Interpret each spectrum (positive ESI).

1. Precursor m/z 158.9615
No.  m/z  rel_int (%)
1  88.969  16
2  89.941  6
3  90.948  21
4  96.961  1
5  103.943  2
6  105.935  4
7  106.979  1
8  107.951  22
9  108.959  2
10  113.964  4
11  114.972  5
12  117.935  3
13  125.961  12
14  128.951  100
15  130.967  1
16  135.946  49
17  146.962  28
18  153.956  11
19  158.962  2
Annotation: Likely inorganic or metal-containing ion. Estimated probability 0.80. RT 2.2 min.

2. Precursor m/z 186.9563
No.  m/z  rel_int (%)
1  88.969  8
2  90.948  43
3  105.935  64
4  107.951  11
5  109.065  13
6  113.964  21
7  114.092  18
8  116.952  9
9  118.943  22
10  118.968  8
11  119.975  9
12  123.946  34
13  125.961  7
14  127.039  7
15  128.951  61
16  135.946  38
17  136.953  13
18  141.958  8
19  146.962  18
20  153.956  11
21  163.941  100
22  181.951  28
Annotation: Likely inorganic or metal-containing ion. Estimated probability 0.80. RT 2.2 min.

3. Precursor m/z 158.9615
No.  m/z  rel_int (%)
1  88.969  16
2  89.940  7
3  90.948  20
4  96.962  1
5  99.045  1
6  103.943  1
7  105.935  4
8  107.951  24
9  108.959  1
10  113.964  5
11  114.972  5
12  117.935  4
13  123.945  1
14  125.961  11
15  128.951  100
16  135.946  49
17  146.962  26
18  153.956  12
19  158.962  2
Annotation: Likely inorganic or metal-containing ion. Estimated probability 0.80. RT 2.3 min.

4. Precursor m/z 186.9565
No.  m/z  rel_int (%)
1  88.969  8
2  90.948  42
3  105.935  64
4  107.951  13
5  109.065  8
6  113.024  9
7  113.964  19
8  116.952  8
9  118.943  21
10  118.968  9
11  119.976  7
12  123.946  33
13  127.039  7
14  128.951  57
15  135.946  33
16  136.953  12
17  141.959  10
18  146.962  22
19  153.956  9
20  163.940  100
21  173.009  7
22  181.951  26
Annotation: Likely inorganic or metal-containing ion. Estimated probability 0.80. RT 2.3 min.

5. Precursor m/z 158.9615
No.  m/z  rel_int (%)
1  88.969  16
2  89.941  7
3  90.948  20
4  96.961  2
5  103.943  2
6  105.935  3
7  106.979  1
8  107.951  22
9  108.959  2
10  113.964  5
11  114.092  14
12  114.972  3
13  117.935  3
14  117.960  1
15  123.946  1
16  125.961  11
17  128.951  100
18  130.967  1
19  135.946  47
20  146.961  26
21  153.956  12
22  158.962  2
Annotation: Likely inorganic or metal-containing ion. Estimated probability 0.80. RT 2.4 min.

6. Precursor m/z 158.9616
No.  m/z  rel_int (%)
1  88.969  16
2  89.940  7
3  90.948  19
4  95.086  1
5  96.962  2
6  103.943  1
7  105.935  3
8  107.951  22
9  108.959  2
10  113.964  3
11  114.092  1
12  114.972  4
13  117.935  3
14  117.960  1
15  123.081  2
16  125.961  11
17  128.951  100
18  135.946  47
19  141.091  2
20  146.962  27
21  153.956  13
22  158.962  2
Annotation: Likely inorganic or metal-containing ion. Estimated probability 0.80. RT 2.5 min.

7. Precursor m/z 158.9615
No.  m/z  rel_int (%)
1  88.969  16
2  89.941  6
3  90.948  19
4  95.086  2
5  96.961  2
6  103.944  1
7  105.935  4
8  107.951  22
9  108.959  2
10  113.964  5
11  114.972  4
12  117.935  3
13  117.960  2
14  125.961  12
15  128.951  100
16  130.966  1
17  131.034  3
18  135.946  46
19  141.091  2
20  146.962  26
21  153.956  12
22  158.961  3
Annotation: Likely inorganic or metal-containing ion. Estimated probability 0.80. RT 2.7 min.

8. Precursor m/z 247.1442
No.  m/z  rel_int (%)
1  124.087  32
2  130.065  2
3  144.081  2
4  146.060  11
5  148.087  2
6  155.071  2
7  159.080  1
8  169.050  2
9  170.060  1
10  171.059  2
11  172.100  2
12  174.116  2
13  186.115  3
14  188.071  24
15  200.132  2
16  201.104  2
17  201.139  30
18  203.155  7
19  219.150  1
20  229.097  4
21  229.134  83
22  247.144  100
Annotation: Ion formula probably C14H19N2O2+. The call may need more than this one scan. Estimated probability 0.73. RT 2.7 min.
Assigned peaks: m/z 146.060 C9H8NO+ | m/z 188.071 C11H10NO2+ (loss of C3H9N) | m/z 201.139 C13H17N2+ (loss of CH2O2) | m/z 203.155 C13H19N2+ (loss of CO2) | m/z 229.134 C14H17N2O+ (loss of H2O) | m/z 247.144 precursor

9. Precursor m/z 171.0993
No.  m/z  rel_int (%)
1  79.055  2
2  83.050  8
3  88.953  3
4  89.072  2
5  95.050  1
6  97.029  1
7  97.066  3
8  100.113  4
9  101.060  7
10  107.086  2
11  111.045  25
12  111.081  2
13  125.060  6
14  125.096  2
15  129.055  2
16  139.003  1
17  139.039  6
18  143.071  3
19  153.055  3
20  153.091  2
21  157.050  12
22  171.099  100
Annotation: By mass alone: 125.060 C7H9O2+, 111.045 C6H7O2+, 101.060 C5H9O2+, 97.066 C6H9O+, 97.029 C5H5O2+. RT 2.7 min.

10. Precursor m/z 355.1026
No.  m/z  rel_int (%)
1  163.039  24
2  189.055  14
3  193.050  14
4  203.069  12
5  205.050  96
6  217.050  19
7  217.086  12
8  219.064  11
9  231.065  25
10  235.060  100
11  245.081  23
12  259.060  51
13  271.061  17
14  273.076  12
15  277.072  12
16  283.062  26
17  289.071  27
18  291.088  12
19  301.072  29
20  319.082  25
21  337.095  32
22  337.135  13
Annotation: [M+H]+ of C16H18O9; best candidate, uncertain: Biflorin, Cc1cc(=O)c2c(O)c(C3OC(CO)C(O)C(O)C3O)c(O)cc2o1. Estimated probability 0.57. RT 2.8 min.
Assigned peaks: m/z 189.055 C11H9O3+ | m/z 193.050 C10H9O4+ | m/z 205.050 C11H9O4+ | m/z 217.050 C12H9O4+ | m/z 217.086 C13H13O3+ | m/z 235.060 C12H11O5+ | m/z 245.081 C14H13O4+ | m/z 271.061 C15H11O5+ (loss of CH8O4) | m/z 277.072 C14H13O6+ (loss of C2H6O3) | m/z 283.062 C16H11O5+ (loss of H8O4) | m/z 289.071 C15H13O6+ (loss of CH6O3) | m/z 291.088 C15H15O6+ (loss of CH2O2 + H2O) | m/z 301.072 C16H13O6+ (loss of 3 H2O) | m/z 319.082 C16H15O7+ (loss of 2 H2O)
Ranked candidates for C16H18O9 [M+H]+: Biflorin, Cc1cc(=O)c2c(O)c(C3OC(CO)C(O)C(O)C3O)c(O)cc2o1: 0.57 | Isobiflorin, Cc1cc(=O)c2c(O)cc(O)c(C3OC(CO)C(O)C(O)C3O)c2o1: 0.05 | other: 0.38

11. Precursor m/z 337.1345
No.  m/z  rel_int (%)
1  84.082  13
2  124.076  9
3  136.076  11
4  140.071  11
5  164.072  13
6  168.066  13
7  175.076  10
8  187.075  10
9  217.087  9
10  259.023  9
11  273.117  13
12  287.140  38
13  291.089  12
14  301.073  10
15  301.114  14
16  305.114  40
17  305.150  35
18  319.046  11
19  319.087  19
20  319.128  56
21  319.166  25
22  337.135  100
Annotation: Losses from the precursor: 2 H2O to 301.114. By mass alone: 84.082 C5H10N+. Commonly read as 84.082 (lysine or pipecolate immonium), though other structures fit. RT 2.9 min.

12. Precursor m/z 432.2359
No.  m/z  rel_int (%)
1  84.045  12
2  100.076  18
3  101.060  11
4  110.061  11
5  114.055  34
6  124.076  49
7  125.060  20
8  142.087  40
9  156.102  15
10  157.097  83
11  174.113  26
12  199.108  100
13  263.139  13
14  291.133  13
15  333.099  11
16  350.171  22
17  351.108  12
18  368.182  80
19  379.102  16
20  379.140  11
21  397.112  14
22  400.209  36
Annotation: By mass alone: 142.087 C7H12NO2+, 125.060 C7H9O2+, 124.076 C7H10NO+, 114.055 C5H8NO2+, 110.061 C6H8NO+, 101.060 C5H9O2+, 100.076 C5H10NO+, 84.045 C4H6NO+. RT 3.0 min.

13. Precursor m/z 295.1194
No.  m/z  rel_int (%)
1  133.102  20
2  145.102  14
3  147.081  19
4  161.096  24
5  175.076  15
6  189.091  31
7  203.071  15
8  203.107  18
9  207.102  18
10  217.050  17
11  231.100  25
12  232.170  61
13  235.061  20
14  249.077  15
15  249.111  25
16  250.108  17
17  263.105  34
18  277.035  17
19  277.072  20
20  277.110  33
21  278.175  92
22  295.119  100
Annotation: Ion formula probably C15H19O6+. RT 3.0 min.

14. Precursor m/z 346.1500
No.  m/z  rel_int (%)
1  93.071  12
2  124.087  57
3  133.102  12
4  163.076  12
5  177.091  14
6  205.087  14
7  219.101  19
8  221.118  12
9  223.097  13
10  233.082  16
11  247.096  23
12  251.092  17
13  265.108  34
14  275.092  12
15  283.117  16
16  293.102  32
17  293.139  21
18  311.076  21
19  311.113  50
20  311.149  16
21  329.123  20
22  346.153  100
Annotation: C15H24NO8+; most likely C15H20O8 as [M+NH4]+. No structure assigned. Estimated probability 0.97. RT 3.0 min.
Assigned peaks: m/z 93.071 C7H9+ | m/z 133.102 C10H13+ | m/z 163.076 C10H11O2+ | m/z 177.091 C11H13O2+ | m/z 205.087 C12H13O3+ | m/z 221.118 C13H17O3+ | m/z 223.097 C12H15O4+ | m/z 233.082 C13H13O4+ | m/z 251.092 C13H15O5+ (loss of C2H9NO3) | m/z 265.108 C14H17O5+ (loss of CH7NO3) | m/z 275.092 C15H15O5+ (loss of H9NO3) | m/z 293.102 C15H17O6+ (loss of 2 H2O + NH3) | m/z 311.113 C15H19O7+ (loss of H2O + NH3) | m/z 329.123 C15H21O8+ (loss of NH3) | m/z 346.153 precursor

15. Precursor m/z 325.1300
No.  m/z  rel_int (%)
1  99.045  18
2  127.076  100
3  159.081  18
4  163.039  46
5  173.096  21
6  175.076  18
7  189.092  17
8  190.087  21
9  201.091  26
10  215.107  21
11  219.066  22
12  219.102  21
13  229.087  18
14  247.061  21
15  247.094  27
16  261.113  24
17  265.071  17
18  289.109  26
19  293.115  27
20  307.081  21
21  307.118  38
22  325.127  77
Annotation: Losses from the precursor: 2 H2O to 289.109. By mass alone: 127.076 C7H11O2+, 99.045 C5H7O2+. RT 3.1 min.

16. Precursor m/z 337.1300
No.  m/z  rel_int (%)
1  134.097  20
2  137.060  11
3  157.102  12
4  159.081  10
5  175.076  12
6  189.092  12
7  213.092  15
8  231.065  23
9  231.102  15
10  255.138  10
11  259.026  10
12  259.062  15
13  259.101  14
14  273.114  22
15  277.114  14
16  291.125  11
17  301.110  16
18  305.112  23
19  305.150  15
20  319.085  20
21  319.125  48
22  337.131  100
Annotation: Ion formula probably C17H21O7+. A better scan would help confirm this. Estimated probability 0.80. RT 3.1 min.
Assigned peaks: m/z 137.060 C8H9O2+ | m/z 157.102 C12H13+ | m/z 159.081 C11H11O+ | m/z 175.076 C11H11O2+ | m/z 189.092 C12H13O2+ | m/z 213.092 C14H13O2+ | m/z 231.102 C14H15O3+ | m/z 259.062 C14H11O5+ (loss of C3H10O2) | m/z 273.114 C16H17O4+ (loss of CH2O2 + H2O) | m/z 291.125 C16H19O5+ (loss of CH2O2) | m/z 337.131 precursor

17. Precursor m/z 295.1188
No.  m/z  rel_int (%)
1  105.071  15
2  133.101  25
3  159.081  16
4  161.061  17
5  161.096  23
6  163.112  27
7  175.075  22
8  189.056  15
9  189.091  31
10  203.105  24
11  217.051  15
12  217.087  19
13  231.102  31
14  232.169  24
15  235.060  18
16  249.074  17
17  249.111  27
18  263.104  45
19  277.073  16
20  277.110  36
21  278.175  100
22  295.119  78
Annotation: Ion formula probably C15H19O6+. Estimated probability 0.75. RT 3.1 min.
Assigned peaks: m/z 105.071 C8H9+ | m/z 133.101 C10H13+ | m/z 159.081 C11H11O+ | m/z 161.061 C10H9O2+ | m/z 161.096 C11H13O+ | m/z 163.112 C11H15O+ | m/z 175.075 C11H11O2+ | m/z 189.056 C11H9O3+ | m/z 217.051 C12H9O4+ (loss of C3H10O2) | m/z 217.087 C13H13O3+ (loss of C2H6O3) | m/z 231.102 C14H15O3+ (loss of CH2O2 + H2O) | m/z 295.119 precursor

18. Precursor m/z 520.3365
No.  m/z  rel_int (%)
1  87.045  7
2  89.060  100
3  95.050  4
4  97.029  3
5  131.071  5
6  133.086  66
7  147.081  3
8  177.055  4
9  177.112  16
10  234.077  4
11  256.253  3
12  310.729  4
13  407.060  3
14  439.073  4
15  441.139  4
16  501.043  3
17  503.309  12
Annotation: By mass alone: 131.071 C6H11O3+, 89.060 C4H9O2+, 87.045 C4H7O2+. Commonly read as 89.060 (polyethylene glycol unit), though other structures fit. Ranked ion formulas (unconfirmed): C28H46N3O6+ (75% of fragment height). RT 3.2 min.

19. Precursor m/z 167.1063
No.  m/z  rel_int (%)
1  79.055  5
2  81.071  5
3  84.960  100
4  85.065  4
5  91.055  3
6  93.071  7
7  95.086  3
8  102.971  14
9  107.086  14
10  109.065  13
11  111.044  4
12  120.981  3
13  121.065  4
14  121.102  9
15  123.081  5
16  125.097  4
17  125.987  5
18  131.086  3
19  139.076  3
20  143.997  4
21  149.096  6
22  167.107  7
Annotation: C10H15O2+; most likely C10H14O2 as [M+H]+. No structure assigned. Much of the strong signal is not assigned to this ion. RT 3.2 min.

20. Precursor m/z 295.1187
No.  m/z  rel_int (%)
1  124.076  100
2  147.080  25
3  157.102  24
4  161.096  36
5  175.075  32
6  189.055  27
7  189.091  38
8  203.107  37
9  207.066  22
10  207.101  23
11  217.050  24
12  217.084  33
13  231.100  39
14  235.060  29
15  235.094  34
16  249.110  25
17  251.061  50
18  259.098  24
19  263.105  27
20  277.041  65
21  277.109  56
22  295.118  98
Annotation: Probably not a sample metabolite as such: calcium adduct ion, CaC12H24O4Na+. Estimated probability 0.55. RT 3.2 min.

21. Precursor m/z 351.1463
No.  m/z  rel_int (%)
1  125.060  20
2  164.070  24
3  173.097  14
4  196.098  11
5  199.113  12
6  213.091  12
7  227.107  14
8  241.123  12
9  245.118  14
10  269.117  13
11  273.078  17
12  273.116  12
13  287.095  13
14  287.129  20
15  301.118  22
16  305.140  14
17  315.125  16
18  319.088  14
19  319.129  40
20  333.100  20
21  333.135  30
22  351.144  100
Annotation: By mass alone: 125.060 C7H9O2+. RT 3.3 min.

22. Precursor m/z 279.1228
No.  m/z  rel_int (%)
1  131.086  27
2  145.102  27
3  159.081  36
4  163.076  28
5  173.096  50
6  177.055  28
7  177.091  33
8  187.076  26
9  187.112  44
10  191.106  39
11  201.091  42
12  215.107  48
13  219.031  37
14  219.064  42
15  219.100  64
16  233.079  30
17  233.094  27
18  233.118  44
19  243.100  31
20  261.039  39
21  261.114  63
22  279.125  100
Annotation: The ion is C15H19O5+. Estimated probability 1.00. RT 3.3 min.
Assigned peaks: m/z 131.086 C10H11+ | m/z 145.102 C11H13+ | m/z 159.081 C11H11O+ | m/z 163.076 C10H11O2+ | m/z 173.096 C12H13O+ | m/z 177.055 C10H9O3+ | m/z 177.091 C11H13O2+ | m/z 187.076 C12H11O2+ (loss of C3H8O3) | m/z 187.112 C13H15O+ (loss of C2H4O4) | m/z 215.107 C14H15O2+ (loss of CH2O2 + H2O) | m/z 233.118 C14H17O3+ (loss of CH2O2) | m/z 261.114 C15H17O4+ (loss of H2O) | m/z 279.125 precursor

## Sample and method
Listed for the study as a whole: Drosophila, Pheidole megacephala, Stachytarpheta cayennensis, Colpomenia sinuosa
Acquired on: Q Exactive
Sample: latitude and longitude as deposited: 21.62 N, 158.01 W; method: C18 reverse phase, positive mode, Q Exactive; extract: methanol (100%); material: seawater dissolved organic matter
Project: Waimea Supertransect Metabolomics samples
